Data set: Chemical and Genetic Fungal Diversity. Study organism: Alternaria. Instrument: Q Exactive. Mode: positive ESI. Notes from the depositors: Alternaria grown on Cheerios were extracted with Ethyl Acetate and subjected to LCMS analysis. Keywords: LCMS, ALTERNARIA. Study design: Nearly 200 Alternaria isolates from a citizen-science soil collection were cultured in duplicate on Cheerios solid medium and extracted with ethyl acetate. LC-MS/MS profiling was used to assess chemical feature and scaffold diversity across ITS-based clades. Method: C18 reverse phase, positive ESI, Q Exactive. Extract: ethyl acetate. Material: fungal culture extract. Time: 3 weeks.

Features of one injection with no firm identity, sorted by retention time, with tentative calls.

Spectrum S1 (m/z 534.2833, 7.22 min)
269.1893=1.00 C19H25O+
107.0489=0.16 C7H7O+
484.2830=0.14
70.0650=0.12 C4H8N+
270.1926=0.11
243.2100=0.10 C18H27+
255.1487=0.09
119.0853=0.08 C9H11+
456.2893=0.08 C31H38NO2+ (loss of CH2O4)
237.1382=0.08
137.1321=0.07 C10H17+
502.2940=0.07
95.0853=0.07 C7H11+
133.1009=0.06 C10H13+
161.1320=0.05 C12H17+
123.1165=0.05 C9H15+
267.1742=0.05 C19H23O+
135.0801=0.05 C9H11O+
109.1010=0.05 C8H13+
534.2766=0.05
187.1478=0.05 C14H19+
81.0697=0.05 C6H9+
Interpretation: Ion C32H40NO6+, likely [M+H]+ of C32H39NO6; structure open.

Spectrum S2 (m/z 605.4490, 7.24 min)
605.4484=1.00 precursor
95.0489=0.27 C6H7O+
408.3070=0.24 C22H43NNaO4+
304.1748=0.12 C14H26NO6+
67.0542=0.09 C5H7+
425.3330=0.04 C22H46N2NaO4+
409.3104=0.03
406.2923=0.03 C22H41NNaO4+
70.0650=0.03 C4H8N+
305.1805=0.02
95.0853=0.02 C7H11+
81.0697=0.02 C6H9+
543.2402=0.02
109.1008=0.02 C8H13+
74.0962=0.02 C4H12N+
273.1111=0.01 C16H17O4+
107.0855=0.01 C8H11+
451.3129=0.01 C23H44N2NaO5+
69.0698=0.01 C5H9+
293.1247=0.01
306.1910=0.01 C14H28NO6+
121.1009=0.01 C9H13+
Interpretation: Ion formula probably C33H62N2NaO6+. This ion alone may not settle the call.

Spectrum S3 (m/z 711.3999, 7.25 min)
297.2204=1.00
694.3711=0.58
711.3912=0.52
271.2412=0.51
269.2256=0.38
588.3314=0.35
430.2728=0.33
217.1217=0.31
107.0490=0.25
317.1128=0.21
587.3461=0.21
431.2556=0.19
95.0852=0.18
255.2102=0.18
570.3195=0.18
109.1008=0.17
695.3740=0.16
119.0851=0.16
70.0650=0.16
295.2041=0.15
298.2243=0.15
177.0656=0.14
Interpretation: Low-mass fragments fit 119.0851 C9H11+, 109.1008 C8H13+, 107.0490 C7H7O+, 95.0852 C7H11+, 70.0650 C4H8N+. Possible markers: 70.0650 (proline immonium). Ranked ion formulas (unconfirmed): C43H55N2O7+, score 0.10. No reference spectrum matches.

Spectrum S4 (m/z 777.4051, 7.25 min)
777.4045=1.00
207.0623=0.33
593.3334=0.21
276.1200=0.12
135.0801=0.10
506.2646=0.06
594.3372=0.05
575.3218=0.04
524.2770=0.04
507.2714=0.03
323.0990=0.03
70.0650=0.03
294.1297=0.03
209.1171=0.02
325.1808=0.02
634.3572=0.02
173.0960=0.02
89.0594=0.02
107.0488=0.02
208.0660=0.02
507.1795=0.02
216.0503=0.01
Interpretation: Low-mass fragments fit 135.0801 C9H11O+, 107.0488 C7H7O+, 89.0594 C4H9O2+, 70.0650 C4H8N+. No formula scored well. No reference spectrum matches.

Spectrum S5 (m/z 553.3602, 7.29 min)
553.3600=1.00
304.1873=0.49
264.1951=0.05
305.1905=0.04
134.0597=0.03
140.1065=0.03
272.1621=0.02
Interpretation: Low-mass fragments fit 140.1065 C8H14NO+. Ranked ion formulas (unconfirmed): C26H54N2O8P+, score 0.21. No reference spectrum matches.

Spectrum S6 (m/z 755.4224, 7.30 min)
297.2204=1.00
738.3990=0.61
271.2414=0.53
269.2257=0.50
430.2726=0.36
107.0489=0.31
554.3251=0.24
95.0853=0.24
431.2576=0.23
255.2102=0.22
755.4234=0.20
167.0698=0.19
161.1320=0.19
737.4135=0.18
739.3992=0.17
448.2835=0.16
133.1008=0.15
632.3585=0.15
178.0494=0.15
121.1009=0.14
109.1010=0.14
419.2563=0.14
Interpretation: Losses from the precursor: H2O to 737.4135. Low-mass fragments fit 161.1320 C12H17+, 133.1008 C10H13+, 121.1009 C9H13+, 109.1010 C8H13+, 107.0489 C7H7O+, 95.0853 C7H11+. Ranked ion formulas (unconfirmed): C45H59N2O8+, score 0.17. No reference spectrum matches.

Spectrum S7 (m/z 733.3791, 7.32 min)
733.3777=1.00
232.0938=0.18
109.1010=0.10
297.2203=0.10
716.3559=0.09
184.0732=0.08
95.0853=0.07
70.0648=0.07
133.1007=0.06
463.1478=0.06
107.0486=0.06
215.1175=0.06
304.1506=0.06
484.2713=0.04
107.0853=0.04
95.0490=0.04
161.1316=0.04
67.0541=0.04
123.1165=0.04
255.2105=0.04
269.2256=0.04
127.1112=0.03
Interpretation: Low-mass fragments fit 161.1316 C12H17+, 133.1007 C10H13+, 127.1112 C8H15O+, 123.1165 C9H15+, 109.1010 C8H13+, 107.0853 C8H11+, 107.0486 C7H7O+, 95.0853 C7H11+, 95.0490 C6H7O+, 70.0648 C4H8N+, 67.0541 C5H7+. Possible markers: 70.0648 (proline immonium). Ranked ion formulas (unconfirmed): C35H58N4NaO9S+, score 0.13. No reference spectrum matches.

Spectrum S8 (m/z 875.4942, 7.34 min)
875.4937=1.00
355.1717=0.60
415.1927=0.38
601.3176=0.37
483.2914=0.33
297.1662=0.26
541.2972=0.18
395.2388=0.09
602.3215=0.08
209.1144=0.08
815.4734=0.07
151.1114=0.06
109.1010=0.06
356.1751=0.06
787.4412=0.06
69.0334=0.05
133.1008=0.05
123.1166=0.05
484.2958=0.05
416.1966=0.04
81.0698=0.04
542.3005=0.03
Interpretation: Losses from the precursor: C2H4O2 to 815.4734. Low-mass fragments fit 151.1114 C10H15O+, 133.1008 C10H13+, 123.1166 C9H15+, 109.1010 C8H13+, 81.0698 C6H9+, 69.0334 C4H5O+. No formula scored well. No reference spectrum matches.

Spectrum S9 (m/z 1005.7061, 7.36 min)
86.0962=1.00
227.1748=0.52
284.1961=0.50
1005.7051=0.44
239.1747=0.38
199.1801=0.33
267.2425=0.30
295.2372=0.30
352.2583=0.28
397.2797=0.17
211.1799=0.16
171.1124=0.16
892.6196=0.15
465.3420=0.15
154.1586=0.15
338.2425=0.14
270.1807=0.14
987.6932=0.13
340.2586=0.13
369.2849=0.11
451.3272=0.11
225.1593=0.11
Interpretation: Low-mass fragments fit 171.1124 C8H15N2O2+, 154.1586 C10H20N+, 86.0962 C5H12N+. Possible markers: 86.0962 (leucine or isoleucine immonium). No formula scored well. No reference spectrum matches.

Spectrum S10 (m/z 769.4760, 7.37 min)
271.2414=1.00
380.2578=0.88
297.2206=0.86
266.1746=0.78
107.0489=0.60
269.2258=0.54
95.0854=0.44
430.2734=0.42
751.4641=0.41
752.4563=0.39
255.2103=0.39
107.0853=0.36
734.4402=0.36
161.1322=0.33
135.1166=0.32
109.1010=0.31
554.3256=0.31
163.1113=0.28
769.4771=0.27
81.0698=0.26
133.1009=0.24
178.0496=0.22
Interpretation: Losses from the precursor: H2O to 751.4641, H2O + NH3 to 734.4402. Low-mass fragments fit 163.1113 C11H15O+, 161.1322 C12H17+, 135.1166 C10H15+, 133.1009 C10H13+, 109.1010 C8H13+, 107.0853 C8H11+, 107.0489 C7H7O+, 95.0854 C7H11+, 81.0698 C6H9+. No formula scored well. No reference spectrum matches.

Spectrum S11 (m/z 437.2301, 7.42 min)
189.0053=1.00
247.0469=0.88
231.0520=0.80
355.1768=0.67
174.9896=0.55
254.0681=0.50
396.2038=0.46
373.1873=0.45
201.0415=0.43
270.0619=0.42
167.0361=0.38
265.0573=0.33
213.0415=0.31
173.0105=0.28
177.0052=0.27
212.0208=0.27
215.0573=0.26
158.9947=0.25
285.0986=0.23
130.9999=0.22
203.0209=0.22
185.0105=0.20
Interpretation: No formula scored well. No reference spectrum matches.

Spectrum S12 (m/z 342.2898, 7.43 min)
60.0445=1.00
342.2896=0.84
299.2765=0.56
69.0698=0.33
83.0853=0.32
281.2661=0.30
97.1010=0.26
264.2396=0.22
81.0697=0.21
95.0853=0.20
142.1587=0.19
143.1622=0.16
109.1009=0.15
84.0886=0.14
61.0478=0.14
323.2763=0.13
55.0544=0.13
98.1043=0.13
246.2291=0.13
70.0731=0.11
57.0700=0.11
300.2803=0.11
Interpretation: Low-mass fragments fit 142.1587 C9H20N+, 109.1009 C8H13+, 97.1010 C7H13+, 95.0853 C7H11+, 83.0853 C6H11+, 81.0697 C6H9+, 69.0698 C5H9+, 60.0445 C2H6NO+, 57.0700 C4H9+, 55.0544 C4H7+. No formula scored well. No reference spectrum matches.

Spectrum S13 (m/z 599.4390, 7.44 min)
599.4384=1.00 precursor
402.2966=0.27 C23H41NNaO3+
83.0853=0.13 C6H11+
97.1010=0.11 C7H13+
69.0698=0.11 C5H9+
95.0853=0.09 C7H11+
81.0697=0.09 C6H9+
304.1754=0.07 C15H25N2NaO3+•
57.0701=0.07 C4H9+
62.0601=0.06 C2H8NO+
299.2574=0.06 C18H35O3+
109.1010=0.05 C8H13+
300.2604=0.05
111.1165=0.05 C8H15+
71.0854=0.05 C5H11+
282.2502=0.05
300.2899=0.05 C18H38NO2+
281.2469=0.05 C18H33O2+
263.2363=0.05 C18H31O+
246.2290=0.04
67.0542=0.04 C5H7+
133.1007=0.04 C10H13+
Interpretation: Ion formula probably C34H60N2NaO5+. This ion alone may not settle the call.

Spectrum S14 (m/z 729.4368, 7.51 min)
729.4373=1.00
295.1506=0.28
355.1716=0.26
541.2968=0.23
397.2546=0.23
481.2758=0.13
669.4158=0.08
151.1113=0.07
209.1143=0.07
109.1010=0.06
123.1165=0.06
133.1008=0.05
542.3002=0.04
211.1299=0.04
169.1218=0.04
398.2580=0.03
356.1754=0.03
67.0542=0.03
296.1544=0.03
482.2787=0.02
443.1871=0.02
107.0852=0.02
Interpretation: Losses from the precursor: C2H4O2 to 669.4158. Low-mass fragments fit 169.1218 C10H17O2+, 151.1113 C10H15O+, 133.1008 C10H13+, 123.1165 C9H15+, 109.1010 C8H13+, 107.0852 C8H11+, 67.0542 C5H7+. No formula scored well. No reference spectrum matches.

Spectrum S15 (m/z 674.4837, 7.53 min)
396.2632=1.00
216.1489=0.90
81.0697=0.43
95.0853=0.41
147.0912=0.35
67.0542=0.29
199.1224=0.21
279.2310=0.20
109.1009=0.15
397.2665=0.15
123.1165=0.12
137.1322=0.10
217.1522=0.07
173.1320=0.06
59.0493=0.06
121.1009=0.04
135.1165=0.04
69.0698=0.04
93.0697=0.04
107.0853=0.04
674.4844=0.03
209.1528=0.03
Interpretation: Low-mass fragments fit 173.1320 C13H17+, 147.0912 C9H11N2+, 137.1322 C10H17+, 123.1165 C9H15+, 109.1009 C8H13+, 95.0853 C7H11+, 81.0697 C6H9+, 67.0542 C5H7+, 59.0493 C3H7O+. No formula scored well. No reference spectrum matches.

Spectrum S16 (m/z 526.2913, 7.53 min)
526.2913=1.00 precursor
156.1379=0.13 C9H18NO+
274.1770=0.12 C15H25NNaO2+
184.1693=0.07 C11H22NO+
253.1327=0.04
486.2982=0.04
89.0595=0.04
297.2207=0.03 C21H29O+
96.0441=0.03 C5H6NO+
269.2253=0.03 C20H29+
133.0858=0.02
275.1802=0.02
272.0527=0.02
95.0853=0.02 C7H11+
240.0621=0.02 C12H11NNaO3+
508.2821=0.01 C32H39NNaO3+ (loss of H2O)
343.2323=0.01
145.1012=0.01 C11H13+
235.1217=0.01
70.0649=0.01 C4H8N+
71.0855=0.01 C5H11+
170.1539=0.01 C10H20NO+
Interpretation: Ion C32H41NNaO4+, likely [M+Na]+ of C32H41NO4; structure open. This ion alone may not settle the call.

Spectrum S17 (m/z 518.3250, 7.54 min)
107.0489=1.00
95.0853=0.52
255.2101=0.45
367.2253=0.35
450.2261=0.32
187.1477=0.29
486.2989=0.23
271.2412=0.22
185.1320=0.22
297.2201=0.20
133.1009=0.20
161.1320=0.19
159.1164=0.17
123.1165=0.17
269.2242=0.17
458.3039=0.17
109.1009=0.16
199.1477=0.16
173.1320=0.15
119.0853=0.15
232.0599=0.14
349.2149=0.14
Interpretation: Losses from the precursor: CH4O to 486.2989, C2H4O2 to 458.3039. Ranked ion formulas (unconfirmed): C33H44NO4+, score 0.78. Assuming C33H44NO4+: fragment formulas: 486.2989 C32H40NO3+, 458.3039 C31H40NO2+, 367.2253 C24H31O3+, 349.2149 C24H29O2+, 297.2201 C21H29O+, 271.2412 C20H31+, 255.2101 C19H27+, 232.0599 C12H10NO4+, 199.1477 C15H19+, 187.1477 C14H19+, 185.1320 C14H17+, 173.1320 C13H17+, 161.1320 C12H17+, 159.1164 C12H15+, 133.1009 C10H13+, 123.1165 C9H15+, 119.0853 C9H11+, 109.1009 C8H13+, 107.0489 C7H7O+, 95.0853 C7H11+. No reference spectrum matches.

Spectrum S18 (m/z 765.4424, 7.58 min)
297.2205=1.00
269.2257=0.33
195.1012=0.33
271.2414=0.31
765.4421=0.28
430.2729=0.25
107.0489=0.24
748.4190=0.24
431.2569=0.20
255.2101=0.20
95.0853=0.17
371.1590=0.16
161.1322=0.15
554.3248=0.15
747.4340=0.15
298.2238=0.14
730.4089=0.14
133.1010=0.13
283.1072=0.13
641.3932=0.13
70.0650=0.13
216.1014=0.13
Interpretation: Losses from the precursor: H2O to 747.4340. Low-mass fragments fit 161.1322 C12H17+, 133.1010 C10H13+, 107.0489 C7H7O+, 95.0853 C7H11+, 70.0650 C4H8N+. No formula scored well. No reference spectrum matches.

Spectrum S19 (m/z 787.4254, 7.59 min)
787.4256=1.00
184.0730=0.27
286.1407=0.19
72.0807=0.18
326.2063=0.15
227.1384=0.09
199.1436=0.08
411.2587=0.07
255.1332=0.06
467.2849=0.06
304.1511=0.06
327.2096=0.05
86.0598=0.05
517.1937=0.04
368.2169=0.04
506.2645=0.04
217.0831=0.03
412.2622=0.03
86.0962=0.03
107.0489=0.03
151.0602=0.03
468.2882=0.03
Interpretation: Low-mass fragments fit 151.0602 C5H11O5+, 107.0489 C7H7O+, 86.0962 C5H12N+, 86.0598 C4H8NO+, 72.0807 C4H10N+. No formula scored well. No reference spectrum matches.

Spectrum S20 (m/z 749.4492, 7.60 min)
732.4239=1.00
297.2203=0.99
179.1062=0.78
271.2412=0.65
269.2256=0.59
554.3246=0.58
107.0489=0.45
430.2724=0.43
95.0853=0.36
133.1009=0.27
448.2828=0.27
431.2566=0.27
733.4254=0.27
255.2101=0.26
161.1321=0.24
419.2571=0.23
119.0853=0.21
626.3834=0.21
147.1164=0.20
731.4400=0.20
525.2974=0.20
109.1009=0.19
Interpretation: Losses from the precursor: NH3 to 732.4239, H2O to 731.4400. Low-mass fragments fit 161.1321 C12H17+, 147.1164 C11H15+, 133.1009 C10H13+, 119.0853 C9H11+, 109.1009 C8H13+, 107.0489 C7H7O+, 95.0853 C7H11+. Ranked ion formulas (unconfirmed): C47H61N2O6+, score 0.31. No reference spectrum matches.

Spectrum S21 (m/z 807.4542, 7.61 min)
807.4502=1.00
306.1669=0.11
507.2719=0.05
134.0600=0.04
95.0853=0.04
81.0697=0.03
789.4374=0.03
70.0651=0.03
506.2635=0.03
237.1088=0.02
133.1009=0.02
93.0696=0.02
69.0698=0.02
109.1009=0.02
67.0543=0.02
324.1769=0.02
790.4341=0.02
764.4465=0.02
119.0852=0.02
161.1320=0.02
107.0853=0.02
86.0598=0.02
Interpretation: Low-mass fragments fit 161.1320 C12H17+, 133.1009 C10H13+, 119.0852 C9H11+, 109.1009 C8H13+, 107.0853 C8H11+, 95.0853 C7H11+, 93.0696 C7H9+, 86.0598 C4H8NO+, 81.0697 C6H9+, 70.0651 C4H8N+, 69.0698 C5H9+, 67.0543 C5H7+. Possible markers: 70.0651 (proline immonium). No formula scored well. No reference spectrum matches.

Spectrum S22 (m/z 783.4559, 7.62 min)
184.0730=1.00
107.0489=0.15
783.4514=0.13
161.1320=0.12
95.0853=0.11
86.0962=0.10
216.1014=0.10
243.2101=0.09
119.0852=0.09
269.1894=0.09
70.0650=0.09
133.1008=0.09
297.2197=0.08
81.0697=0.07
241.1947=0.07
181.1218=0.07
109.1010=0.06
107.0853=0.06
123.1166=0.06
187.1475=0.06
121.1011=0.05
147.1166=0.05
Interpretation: Low-mass fragments fit 161.1320 C12H17+, 147.1166 C11H15+, 133.1008 C10H13+, 123.1166 C9H15+, 121.1011 C9H13+, 119.0852 C9H11+, 109.1010 C8H13+, 107.0853 C8H11+, 107.0489 C7H7O+, 95.0853 C7H11+, 86.0962 C5H12N+, 81.0697 C6H9+, 70.0650 C4H8N+. No formula scored well. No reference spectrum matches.
